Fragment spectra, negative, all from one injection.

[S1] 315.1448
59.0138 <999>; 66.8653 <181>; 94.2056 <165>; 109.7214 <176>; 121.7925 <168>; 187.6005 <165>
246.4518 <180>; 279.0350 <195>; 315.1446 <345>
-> Tentative composition C15H23O7-. A better scan would help confirm this. It comes off at 28.1 min. CE 30.

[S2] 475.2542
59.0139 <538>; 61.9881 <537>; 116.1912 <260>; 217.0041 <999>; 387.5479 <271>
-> Tentative composition C23H39O10-. This ion alone may not settle the call. Some main peaks are unassigned, so the spectrum may be mixed. The spectrum may be mixed. It comes off at 28.1 min. CE 30.

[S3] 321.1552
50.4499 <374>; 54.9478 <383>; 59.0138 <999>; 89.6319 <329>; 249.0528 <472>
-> Tentative composition C14H25O8-. Some main peaks are unassigned, so the spectrum may be mixed. It comes off at 28.0 min. CE 30.

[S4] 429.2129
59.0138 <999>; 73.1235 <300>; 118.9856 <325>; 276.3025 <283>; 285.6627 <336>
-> Tentative composition C21H33O9-. A better scan would help confirm this. Some main peaks are unassigned, so the spectrum may be mixed. The spectrum may be mixed. It comes off at 28.0 min. CE 30.

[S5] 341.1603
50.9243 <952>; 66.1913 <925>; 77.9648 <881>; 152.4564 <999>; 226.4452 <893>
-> Tentative composition C17H25O7-. A better scan would help confirm this. Some main peaks are unassigned, so the spectrum may be mixed. The spectrum may be mixed. It comes off at 28.1 min. CE 30.

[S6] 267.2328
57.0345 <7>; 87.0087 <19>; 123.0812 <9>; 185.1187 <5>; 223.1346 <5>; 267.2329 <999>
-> Likely formula C17H32O2 ([M-H]-, ion C17H31O2-). It comes off at 28.0 min. CE 30.

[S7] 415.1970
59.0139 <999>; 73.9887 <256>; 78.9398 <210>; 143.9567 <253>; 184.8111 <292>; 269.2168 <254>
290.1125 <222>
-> Tentative composition C20H31O9-. A better scan would help confirm this. Some main peaks are unassigned, so the spectrum may be mixed. The spectrum may be mixed. It comes off at 28.0 min. CE 30.

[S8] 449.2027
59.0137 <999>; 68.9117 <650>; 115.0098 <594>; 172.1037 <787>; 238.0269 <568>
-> Tentative composition C20H33O11-. This ion alone may not settle the call. Some main peaks are unassigned, so the spectrum may be mixed. The spectrum may be mixed. It comes off at 28.0 min. CE 30.

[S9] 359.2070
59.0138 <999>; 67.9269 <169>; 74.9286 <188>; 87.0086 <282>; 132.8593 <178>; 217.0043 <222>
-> The ion is C18H31O7-. A better scan would help confirm this. The spectrum may be mixed. It comes off at 28.1 min. CE 30.
Peaks: 59.0138 = C2H3O2- | 87.0086 = C3H3O3-

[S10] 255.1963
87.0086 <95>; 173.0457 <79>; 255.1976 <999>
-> Tentative composition C15H27O3-. The spectrum may be mixed. It comes off at 28.1 min. CE 30.
Peaks: 87.0086 = C3H3O3- | 255.1976 = C15H27O3- precursor

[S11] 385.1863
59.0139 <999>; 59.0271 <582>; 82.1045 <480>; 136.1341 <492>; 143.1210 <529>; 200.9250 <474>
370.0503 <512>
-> Tentative composition C19H29O8-. A better scan would help confirm this. Some main peaks are unassigned, so the spectrum may be mixed. The spectrum may be mixed. It comes off at 28.1 min. CE 30.

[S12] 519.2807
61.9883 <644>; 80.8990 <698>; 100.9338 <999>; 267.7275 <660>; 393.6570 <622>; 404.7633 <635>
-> Tentative composition C25H43O11-. This ion alone may not settle the call. Some main peaks are unassigned, so the spectrum may be mixed. The spectrum may be mixed. It comes off at 28.0 min. CE 30.

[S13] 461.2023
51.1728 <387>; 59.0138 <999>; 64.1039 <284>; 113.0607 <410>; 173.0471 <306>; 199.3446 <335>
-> Tentative composition C21H33O11-. The spectrum may be mixed. It comes off at 28.0 min. CE 30.
Peaks: 59.0138 = C2H3O2- | 113.0607 = C6H9O2-

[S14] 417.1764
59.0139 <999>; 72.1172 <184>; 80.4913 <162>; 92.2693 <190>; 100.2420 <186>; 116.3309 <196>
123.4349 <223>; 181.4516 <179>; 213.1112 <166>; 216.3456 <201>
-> The ion is C19H29O10-. A better scan would help confirm this. Some main peaks are unassigned, so the spectrum may be mixed. The spectrum may be mixed. It comes off at 28.1 min. CE 30.

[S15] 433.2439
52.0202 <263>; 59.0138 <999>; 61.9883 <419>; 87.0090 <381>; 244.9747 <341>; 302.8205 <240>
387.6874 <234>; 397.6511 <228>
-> Tentative composition C21H37O9-. A better scan would help confirm this. Some main peaks are unassigned, so the spectrum may be mixed. The spectrum may be mixed. It comes off at 28.0 min. CE 30.

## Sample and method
MS platform: Thermo Orbitrap ID-X Tribrid
Preparation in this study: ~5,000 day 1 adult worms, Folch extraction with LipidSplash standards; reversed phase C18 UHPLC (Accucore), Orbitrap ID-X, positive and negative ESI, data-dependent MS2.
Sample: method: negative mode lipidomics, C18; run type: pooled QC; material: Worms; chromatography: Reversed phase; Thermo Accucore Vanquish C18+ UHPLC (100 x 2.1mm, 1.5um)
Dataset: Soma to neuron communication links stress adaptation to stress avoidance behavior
